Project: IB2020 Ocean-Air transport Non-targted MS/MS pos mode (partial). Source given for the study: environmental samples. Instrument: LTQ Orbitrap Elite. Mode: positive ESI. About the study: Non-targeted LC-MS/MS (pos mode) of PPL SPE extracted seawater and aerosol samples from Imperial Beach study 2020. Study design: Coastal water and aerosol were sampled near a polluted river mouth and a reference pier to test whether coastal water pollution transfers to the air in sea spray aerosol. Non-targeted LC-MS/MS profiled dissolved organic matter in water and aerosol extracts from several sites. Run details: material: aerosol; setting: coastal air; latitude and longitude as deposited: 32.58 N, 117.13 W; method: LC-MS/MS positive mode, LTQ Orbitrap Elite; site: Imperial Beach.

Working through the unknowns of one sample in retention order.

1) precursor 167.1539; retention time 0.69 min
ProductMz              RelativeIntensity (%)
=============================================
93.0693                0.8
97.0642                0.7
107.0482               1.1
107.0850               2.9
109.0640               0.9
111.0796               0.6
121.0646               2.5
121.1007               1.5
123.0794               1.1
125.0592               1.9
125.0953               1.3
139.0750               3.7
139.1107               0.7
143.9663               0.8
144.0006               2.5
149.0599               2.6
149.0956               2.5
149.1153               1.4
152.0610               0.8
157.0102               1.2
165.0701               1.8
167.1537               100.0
Ion formula C10H19N2+; adduct and structure open. This ion alone may not settle the call.

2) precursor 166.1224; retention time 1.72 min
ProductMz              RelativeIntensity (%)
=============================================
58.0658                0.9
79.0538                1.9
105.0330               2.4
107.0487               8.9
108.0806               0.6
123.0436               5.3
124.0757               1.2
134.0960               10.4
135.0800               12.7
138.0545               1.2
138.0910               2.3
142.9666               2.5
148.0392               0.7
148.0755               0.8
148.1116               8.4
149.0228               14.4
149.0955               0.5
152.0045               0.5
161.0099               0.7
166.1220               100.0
Ion formula C10H16NO+; adduct and structure open. Estimated probability 0.99.
Peak formulas, by exact mass: 166.1220 C10H16NO+ (precursor); 148.1116 C10H14N+ (loss of H2O); 138.0910 C8H12NO+ (loss of C2H4); 135.0800 C9H11O+ (loss of CH5N); 134.0960 C9H12N+ (loss of CH4O); 124.0757 C7H10NO+ (loss of C3H6); 108.0806 C7H10N+ (loss of C3H6O); 107.0487 C7H7O+ (loss of C3H9N); 79.0538 C6H7+ (loss of C4H9NO); 58.0658 C3H8N+

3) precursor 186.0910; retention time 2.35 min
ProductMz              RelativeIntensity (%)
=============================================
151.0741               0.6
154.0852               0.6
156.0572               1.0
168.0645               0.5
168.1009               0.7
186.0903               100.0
Ion formula probably C12H12NO+.

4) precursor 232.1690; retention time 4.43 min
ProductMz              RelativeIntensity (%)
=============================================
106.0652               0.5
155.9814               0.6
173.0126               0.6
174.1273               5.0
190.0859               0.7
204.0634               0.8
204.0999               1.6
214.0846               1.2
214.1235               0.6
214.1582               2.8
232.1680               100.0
Ion formula probably C15H22NO+. Estimated probability 0.83.
Peak formulas, by exact mass: 232.1680 C15H22NO+ (precursor); 214.1582 C15H20N+ (loss of H2O); 174.1273 C12H16N+ (loss of C3H6O); 106.0652 C7H8N+

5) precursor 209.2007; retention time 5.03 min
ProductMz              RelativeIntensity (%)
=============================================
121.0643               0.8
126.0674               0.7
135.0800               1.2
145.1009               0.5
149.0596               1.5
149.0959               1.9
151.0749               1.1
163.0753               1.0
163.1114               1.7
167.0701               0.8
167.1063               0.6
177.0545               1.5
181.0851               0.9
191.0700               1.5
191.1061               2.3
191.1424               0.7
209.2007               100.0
Unknown.

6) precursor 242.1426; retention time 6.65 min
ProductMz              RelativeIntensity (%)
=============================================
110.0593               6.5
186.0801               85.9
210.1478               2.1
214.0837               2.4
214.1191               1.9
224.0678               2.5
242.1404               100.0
Precursor loses C4H8 to 186.0801.

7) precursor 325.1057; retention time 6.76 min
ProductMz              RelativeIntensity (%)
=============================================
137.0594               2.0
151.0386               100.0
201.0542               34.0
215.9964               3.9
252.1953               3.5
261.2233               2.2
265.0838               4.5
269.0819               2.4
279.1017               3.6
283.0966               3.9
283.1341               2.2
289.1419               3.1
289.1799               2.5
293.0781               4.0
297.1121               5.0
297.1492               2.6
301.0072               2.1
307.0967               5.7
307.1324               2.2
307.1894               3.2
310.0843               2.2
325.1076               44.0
Likely formula C19H16O5 ([M+H]+, ion C19H17O5+). Estimated probability 0.73.
Peak formulas, by exact mass: 325.1076 C19H17O5+ (precursor); 201.0542 C12H9O3+; 151.0386 C8H7O3+

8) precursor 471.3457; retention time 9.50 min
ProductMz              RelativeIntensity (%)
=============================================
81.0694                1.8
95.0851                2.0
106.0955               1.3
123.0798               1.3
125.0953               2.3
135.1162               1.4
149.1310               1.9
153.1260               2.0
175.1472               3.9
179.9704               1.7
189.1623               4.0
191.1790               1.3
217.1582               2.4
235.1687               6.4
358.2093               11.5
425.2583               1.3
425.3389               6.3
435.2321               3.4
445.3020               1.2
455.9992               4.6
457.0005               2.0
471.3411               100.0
Precursor loses CH2O2 to 425.3389. Low-mass fragments fit 135.1162 C10H15+, 125.0953 C8H13O+, 123.0798 C8H11O+, 95.0851 C7H11+, 81.0694 C6H9+.

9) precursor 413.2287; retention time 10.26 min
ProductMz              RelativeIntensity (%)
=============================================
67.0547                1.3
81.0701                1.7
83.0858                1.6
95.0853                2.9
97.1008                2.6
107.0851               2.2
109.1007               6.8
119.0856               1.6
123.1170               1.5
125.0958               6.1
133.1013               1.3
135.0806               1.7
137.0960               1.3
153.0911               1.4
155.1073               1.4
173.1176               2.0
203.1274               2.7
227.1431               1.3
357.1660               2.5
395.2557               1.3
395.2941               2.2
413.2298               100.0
Ion formula probably C23H34NaO5+. Estimated probability 0.63.
Peak formulas, by exact mass: 413.2298 C23H34NaO5+ (precursor); 357.1660 C19H26NaO5+ (loss of C4H8); 227.1431 C16H19O+; 203.1274 C10H19O4+; 153.0911 C9H13O2+; 137.0960 C9H13O+; 135.0806 C9H11O+; 133.1013 C10H13+; 125.0958 C8H13O+; 123.1170 C9H15+; 119.0856 C9H11+; 109.1007 C8H13+; 107.0851 C8H11+; 97.1008 C7H13+; 95.0853 C7H11+; 83.0858 C6H11+; 81.0701 C6H9+; 67.0547 C5H7+

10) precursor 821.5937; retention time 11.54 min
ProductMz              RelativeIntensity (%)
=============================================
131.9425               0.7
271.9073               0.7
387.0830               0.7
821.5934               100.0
Ion formula C42H86NaO13+; adduct and structure open. This ion alone may not settle the call.

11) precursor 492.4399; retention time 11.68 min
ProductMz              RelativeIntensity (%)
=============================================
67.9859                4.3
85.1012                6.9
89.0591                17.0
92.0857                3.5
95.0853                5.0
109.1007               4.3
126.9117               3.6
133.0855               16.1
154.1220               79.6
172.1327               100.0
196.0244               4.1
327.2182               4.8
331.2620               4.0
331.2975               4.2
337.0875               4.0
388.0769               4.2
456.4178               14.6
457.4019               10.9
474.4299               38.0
Precursor loses H2O to 474.4299, H2O + NH3 to 457.4019, 2 H2O to 456.4178. Low-mass fragments fit 172.1327 C9H18NO2+, 154.1220 C9H16NO+, 133.0855 C6H13O3+, 95.0853 C7H11+, 89.0591 C4H9O2+, 85.1012 C6H13+. Possible markers: 133.0855 (polyethylene glycol unit), 89.0591 (polyethylene glycol unit).

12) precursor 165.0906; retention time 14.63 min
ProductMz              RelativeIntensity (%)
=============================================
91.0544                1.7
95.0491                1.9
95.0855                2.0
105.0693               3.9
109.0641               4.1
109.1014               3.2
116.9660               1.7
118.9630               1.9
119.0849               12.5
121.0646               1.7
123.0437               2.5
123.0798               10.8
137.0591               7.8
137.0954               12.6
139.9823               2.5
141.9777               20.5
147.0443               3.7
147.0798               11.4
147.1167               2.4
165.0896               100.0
Ion formula C10H13O2+; adduct and structure open. Estimated probability 1.00.
Peak formulas, by exact mass: 165.0896 C10H13O2+ (precursor); 147.0798 C10H11O+ (loss of H2O); 137.0954 C9H13O+ (loss of CO); 137.0591 C8H9O2+ (loss of C2H4); 123.0798 C8H11O+ (loss of C2H2O); 123.0437 C7H7O2+ (loss of C3H6); 121.0646 C8H9O+ (loss of C2H4O); 119.0849 C9H11+ (loss of CH2O2); 109.1014 C8H13+ (loss of C2O2); 109.0641 C7H9O+ (loss of C3H4O); 105.0693 C8H9+ (loss of C2H4O2); 95.0855 C7H11+ (loss of C3H2O2); 95.0491 C6H7O+ (loss of C4H6O); 91.0544 C7H7+ (loss of C3H6O2)

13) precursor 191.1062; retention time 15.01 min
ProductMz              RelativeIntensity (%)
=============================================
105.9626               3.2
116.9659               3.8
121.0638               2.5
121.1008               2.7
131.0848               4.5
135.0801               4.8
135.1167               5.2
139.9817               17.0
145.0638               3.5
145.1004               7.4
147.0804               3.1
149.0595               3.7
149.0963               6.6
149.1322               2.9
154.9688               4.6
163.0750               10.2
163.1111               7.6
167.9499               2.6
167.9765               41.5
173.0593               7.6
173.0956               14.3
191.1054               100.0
Ion formula C12H15O2+; adduct and structure open.

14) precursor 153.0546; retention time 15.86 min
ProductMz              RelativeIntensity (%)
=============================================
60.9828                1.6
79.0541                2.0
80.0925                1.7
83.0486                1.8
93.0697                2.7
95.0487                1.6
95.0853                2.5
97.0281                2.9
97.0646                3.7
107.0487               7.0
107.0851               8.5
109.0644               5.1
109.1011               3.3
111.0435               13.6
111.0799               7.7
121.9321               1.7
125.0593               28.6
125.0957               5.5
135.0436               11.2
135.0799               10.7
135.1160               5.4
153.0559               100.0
Precursor loses H2O to 135.0436, CO to 125.0593, C2H2O to 111.0435, CH2O2 to 107.0487. Tentative formulas, best first: C8H9O3+ (score 0.80, explains 57%). Assuming C8H9O3+: main product ions: 135.0436 C8H7O2+, 125.0593 C7H9O2+, 111.0435 C6H7O2+, 109.0644 C7H9O+, 107.0487 C7H7O+, 97.0646 C6H9O+, 97.0281 C5H5O2+, 95.0487 C6H7O+, 83.0486 C5H7O+, 79.0541 C6H7+. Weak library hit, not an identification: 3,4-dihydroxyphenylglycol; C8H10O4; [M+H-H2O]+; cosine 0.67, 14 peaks.

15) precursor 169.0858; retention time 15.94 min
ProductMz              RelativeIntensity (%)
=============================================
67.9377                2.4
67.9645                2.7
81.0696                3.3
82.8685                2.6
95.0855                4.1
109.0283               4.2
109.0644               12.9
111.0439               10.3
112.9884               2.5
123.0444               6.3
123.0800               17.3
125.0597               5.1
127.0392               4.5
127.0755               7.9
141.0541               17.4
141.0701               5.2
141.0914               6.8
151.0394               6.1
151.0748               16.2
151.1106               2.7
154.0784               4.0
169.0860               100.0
Likely formula C9H12O3 ([M+H]+, ion C9H13O3+). Estimated probability 0.81.
Peak formulas, by exact mass: 169.0860 C9H13O3+ (precursor); 151.0748 C9H11O2+ (loss of H2O); 141.0914 C8H13O2+ (loss of CO); 141.0541 C7H9O3+ (loss of C2H4); 127.0755 C7H11O2+ (loss of C2H2O); 127.0392 C6H7O3+ (loss of C3H6); 125.0597 C7H9O2+ (loss of C2H4O); 123.0800 C8H11O+ (loss of CH2O2); 123.0444 C7H7O2+ (loss of C2H6O); 111.0439 C6H7O2+ (loss of C3H6O); 109.0644 C7H9O+ (loss of C2H4O2); 109.0283 C6H5O2+ (loss of C3H8O); 95.0855 C7H11+ (loss of C2H2O3); 81.0696 C6H9+ (loss of C3H4O3)
Structure candidates for C9H12O3 [M+H]+, most likely first: 0.11 3-methyl-2-(3-oxobutyl)-2H-furan-5-one, CC(=O)CCC1OC(=O)C=C1C; 0.04 3,5-dimethyl-5-(2-oxopropyl)furan-2-one, CC(=O)CC1(C)C=C(C)C(=O)O1; 0.03 8-oxaspiro[4.5]decane-7,9-dione, O=C1CC2(CCCC2)CC(=O)O1; 0.82 none of these
